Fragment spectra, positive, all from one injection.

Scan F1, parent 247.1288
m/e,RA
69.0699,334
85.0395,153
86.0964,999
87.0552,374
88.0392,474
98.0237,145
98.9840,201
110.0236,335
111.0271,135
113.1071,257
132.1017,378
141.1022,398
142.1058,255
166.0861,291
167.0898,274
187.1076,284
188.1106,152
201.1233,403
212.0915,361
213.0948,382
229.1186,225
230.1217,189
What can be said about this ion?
Likely formula C10H18N2O5 ([M+H]+, ion C10H19N2O5+). (p = 1.00). It comes off at 114 s.
Fragment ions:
- 69.0699 = C5H9+ (C5H10N2O5 lost)
- 85.0395 = C3H5N2O+ (C7H14O4 lost)
- 86.0964 = C5H12N+ (C5H7NO5 lost)
- 87.0552 = C3H7N2O+ (C7H12O4 lost)
- 88.0392 = C3H6NO2+ (C7H13NO3 lost)
- 98.0237 = C4H4NO2+ (C6H15NO3 lost)
- 110.0236 = C5H4NO2+ (C5H15NO3 lost)
- 113.1071 = C6H13N2+ (C4H6O5 lost)
- 132.1017 = C6H14NO2+ (C4H5NO3 lost)
- 141.1022 = C7H13N2O+ (C3H6O4 lost)
- 166.0861 = C9H12NO2+ (CH7NO3 lost)
- 187.1076 = C8H15N2O3+ (C2H4O2 lost)
- 201.1233 = C9H17N2O3+ (CH2O2 lost)
- 212.0915 = C10H14NO4+ (H2O + NH3 lost)
- 229.1186 = C10H17N2O4+ (H2O lost)
Candidates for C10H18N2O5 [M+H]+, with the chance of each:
- Asp-Ile, CCC(C)C(NC(=O)C(N)CC(=O)O)C(=O)O (23%)
- aspartylleucine, CC(C)CC(NC(=O)C(N)CC(=O)O)C(=O)O (15%)
- not listed (62%)

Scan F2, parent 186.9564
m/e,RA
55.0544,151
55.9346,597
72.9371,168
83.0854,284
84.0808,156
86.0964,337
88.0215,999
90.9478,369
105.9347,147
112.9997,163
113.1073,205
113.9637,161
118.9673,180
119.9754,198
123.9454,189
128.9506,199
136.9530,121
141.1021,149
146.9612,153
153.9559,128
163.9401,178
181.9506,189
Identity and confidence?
Likely inorganic or metal-containing ion. (p = 0.80). It comes off at 116 s.

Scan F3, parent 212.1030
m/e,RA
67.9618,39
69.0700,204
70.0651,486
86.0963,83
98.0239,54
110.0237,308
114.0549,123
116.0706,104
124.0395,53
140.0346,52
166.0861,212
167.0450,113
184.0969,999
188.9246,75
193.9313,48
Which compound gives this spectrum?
Ion formula C9H14N3O3+; adduct and structure open. (p = 0.98). It comes off at 119 s.
Fragment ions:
- 69.0700 = C5H9+ (C4H5N3O3 lost)
- 70.0651 = C4H8N+ (C5H6N2O3 lost)
- 86.0963 = C5H12N+ (C4H2N2O3 lost)
- 98.0239 = C4H4NO2+ (C5H10N2O lost)
- 110.0237 = C5H4NO2+ (C4H10N2O lost)
- 114.0549 = C5H8NO2+ (C4H6N2O lost)
- 116.0706 = C5H10NO2+ (C4H4N2O lost)
- 124.0395 = C6H6NO2+ (C3H8N2O lost)
- 140.0346 = C6H6NO3+ (C3H8N2 lost)
- 167.0450 = C7H7N2O3+ (C2H7N lost)
Candidates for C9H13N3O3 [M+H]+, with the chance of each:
- CC1(CC(=O)N2CCCC2C(=O)O)N=N1 (in silico) (19%)
- not listed (81%)

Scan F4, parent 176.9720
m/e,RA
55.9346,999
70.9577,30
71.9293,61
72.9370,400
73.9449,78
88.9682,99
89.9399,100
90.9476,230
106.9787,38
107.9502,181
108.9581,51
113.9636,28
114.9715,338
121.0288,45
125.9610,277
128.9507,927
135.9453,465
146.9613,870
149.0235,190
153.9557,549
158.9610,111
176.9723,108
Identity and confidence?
Likely inorganic or metal-containing ion. (p = 0.80). It comes off at 122 s.

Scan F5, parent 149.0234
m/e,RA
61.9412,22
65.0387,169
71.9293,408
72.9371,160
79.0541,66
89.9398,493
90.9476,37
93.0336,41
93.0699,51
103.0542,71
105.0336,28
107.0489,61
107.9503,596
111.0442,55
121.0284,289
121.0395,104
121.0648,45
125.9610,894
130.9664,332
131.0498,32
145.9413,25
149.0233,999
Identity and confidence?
Likely inorganic or metal-containing ion. (p = 0.80). It comes off at 123 s.

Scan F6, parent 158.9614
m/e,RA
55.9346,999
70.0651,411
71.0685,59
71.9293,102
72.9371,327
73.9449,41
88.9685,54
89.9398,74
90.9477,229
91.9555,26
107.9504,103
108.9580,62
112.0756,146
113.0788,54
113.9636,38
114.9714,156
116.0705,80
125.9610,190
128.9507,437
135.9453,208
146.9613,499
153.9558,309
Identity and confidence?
Probably not a sample metabolite as such: iron adduct ion, FeC3H5NO3+. (p = 0.97). It comes off at 124 s.

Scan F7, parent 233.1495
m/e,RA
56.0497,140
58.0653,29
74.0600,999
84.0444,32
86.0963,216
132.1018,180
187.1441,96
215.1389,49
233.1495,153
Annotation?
Likely formula C10H20N2O4 ([M+H]+, ion C10H21N2O4+). (p = 0.99). It comes off at 136 s.
Fragment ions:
- 56.0497 = C3H6N+ (C7H15NO4 lost)
- 74.0600 = C3H8NO+ (C7H13NO3 lost)
- 86.0963 = C5H12N+ (C5H9NO4 lost)
- 132.1018 = C6H14NO2+ (C4H7NO2 lost)
- 187.1441 = C9H19N2O2+ (CH2O2 lost)
- 215.1389 = C10H19N2O3+ (H2O lost)
- 233.1495 = C10H21N2O4+ precursor
Candidates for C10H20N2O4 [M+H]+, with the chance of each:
- Threonylleucine, CC(C)CC(NC(=O)C(N)C(C)O)C(=O)O (30%)
- Thr-Ile, CCC(C)C(NC(=O)C(N)C(C)O)C(=O)O (10%)
- not listed (60%)

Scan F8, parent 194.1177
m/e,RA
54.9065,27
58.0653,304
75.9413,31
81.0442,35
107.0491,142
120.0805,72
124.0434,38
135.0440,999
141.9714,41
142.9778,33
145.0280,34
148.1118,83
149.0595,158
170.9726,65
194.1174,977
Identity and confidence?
Tentatively (4-carboxyphenyl)methyl-trimethylazanium, C[N+](C)(C)Cc1ccc(C(=O)O)cc1 (C11H16NO2, [M]+). (p = 0.55). It comes off at 137 s.
Fragment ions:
- 58.0653 = C3H8N+ (C8H8O2 lost)
- 107.0491 = C7H7O+ (C4H9NO lost)
- 120.0805 = C8H10N+ (C3H6O2 lost)
- 135.0440 = C8H7O2+ (C3H9N lost)
- 148.1118 = C10H14N+ (CH2O2 lost)
- 149.0595 = C9H9O2+ (C2H7N lost)
- 194.1174 = C11H16NO2+ precursor
Candidates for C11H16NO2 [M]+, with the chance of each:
- (4-carboxyphenyl)methyl-trimethylazanium, C[N+](C)(C)Cc1ccc(C(=O)O)cc1 (55%)
- (3-carboxyphenyl)methyl-trimethylazanium, C[N+](C)(C)Cc1cccc(C(=O)O)c1 (6%)
- not listed (39%)

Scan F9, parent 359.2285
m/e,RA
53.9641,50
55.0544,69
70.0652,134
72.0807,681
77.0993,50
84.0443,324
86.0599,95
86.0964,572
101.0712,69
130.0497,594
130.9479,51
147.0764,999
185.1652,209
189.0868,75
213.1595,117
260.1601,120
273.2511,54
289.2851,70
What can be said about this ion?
Likely formula C16H30N4O5 ([M+H]+, ion C16H31N4O5+). (p = 1.00). It comes off at 139 s.
Fragment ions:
- 55.0544 = C4H7+
- 70.0652 = C4H8N+
- 72.0807 = C4H10N+
- 84.0443 = C4H6NO+
- 86.0599 = C4H8NO+
- 86.0964 = C5H12N+
- 101.0712 = C4H9N2O+
- 130.0497 = C5H8NO3+
- 147.0764 = C5H11N2O3+
- 185.1652 = C10H21N2O+ (C6H10N2O4 lost)
- 189.0868 = C7H13N2O4+ (C9H18N2O lost)
- 213.1595 = C11H21N2O2+ (C5H10N2O3 lost)
- 260.1601 = C11H22N3O4+ (C5H9NO lost)
Candidates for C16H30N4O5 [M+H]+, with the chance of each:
- Val-Leu-Gln, CC(C)CC(NC(=O)C(N)C(C)C)C(=O)NC(CCC(N)=O)C(=O)O (21%)
- Val-Ile-Gln, CCC(C)C(NC(=O)C(N)C(C)C)C(=O)NC(CCC(N)=O)C(=O)O (12%)
- not listed (67%)

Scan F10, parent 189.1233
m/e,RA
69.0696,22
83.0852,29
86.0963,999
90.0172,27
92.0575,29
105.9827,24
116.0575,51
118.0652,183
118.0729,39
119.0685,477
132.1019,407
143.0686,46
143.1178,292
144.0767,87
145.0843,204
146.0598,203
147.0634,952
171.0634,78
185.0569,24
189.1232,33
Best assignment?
[M+H]+ of C8H16N2O3; a weak lead is Gly-Ile, CCC(C)C(NC(=O)CN)C(=O)O or something close to it. Likely class: Carboxylic acids and derivatives. (p = 0.58). It comes off at 140 s.
Fragment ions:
- 86.0963 = C5H12N+ (C3H5NO3 lost)
- 118.0652 = C8H8N+ (H9NO3 lost)
- 132.1019 = C6H14NO2+ (C2H3NO lost)
- 143.1178 = C7H15N2O+ (CH2O2 lost)
- 189.1232 = C8H17N2O3+ precursor
Candidates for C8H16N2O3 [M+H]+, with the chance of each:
- Gly-Leu, CC(C)CC(NC(=O)CN)C(=O)O (30%)
- Gly-Ile, CCC(C)C(NC(=O)CN)C(=O)O (11%)
- not listed (59%)

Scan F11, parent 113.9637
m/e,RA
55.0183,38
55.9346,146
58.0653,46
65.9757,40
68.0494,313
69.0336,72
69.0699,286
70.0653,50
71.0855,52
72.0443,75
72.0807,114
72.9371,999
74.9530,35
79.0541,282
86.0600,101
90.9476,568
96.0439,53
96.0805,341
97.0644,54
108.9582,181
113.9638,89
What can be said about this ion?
Probably not a sample metabolite as such: iron adduct ion, FeC2H4NO+. (p = 0.97). It comes off at 143 s.

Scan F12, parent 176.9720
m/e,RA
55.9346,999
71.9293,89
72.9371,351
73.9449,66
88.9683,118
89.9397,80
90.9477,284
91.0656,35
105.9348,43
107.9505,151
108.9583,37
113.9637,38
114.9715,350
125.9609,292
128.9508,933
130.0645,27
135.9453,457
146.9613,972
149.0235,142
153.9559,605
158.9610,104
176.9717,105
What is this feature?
Likely inorganic or metal-containing ion. (p = 0.80). It comes off at 148 s.

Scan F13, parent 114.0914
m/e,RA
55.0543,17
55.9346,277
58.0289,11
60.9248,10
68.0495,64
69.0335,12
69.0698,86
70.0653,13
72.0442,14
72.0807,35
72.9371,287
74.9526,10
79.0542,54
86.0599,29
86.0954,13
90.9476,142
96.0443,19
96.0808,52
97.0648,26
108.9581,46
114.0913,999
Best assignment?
Likely formula C6H11NO ([M+H]+, ion C6H12NO+). It comes off at 149 s.

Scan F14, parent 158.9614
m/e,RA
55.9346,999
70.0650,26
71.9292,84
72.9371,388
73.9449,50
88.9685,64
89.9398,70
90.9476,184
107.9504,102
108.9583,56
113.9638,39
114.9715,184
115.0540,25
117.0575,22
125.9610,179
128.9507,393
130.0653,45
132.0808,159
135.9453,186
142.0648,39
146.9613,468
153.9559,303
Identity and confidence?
Likely inorganic or metal-containing ion. (p = 0.80). It comes off at 151 s.

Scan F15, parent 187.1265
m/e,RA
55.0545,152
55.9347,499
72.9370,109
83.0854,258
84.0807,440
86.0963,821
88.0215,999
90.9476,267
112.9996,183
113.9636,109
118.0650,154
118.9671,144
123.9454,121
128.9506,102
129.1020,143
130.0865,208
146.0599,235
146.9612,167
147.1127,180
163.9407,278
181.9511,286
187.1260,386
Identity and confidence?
Tentative composition C9H19N2S+. The call may need more than this one scan. Some main peaks are unassigned, so the spectrum may be mixed. It comes off at 152 s.

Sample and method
Sample origin: Mus musculus
Acquired on: Q Exactive
Extract: 70% methanol
Material: feces
Genotype: Baat knockout
Title: BAAT knockout mouse metabolome
Repository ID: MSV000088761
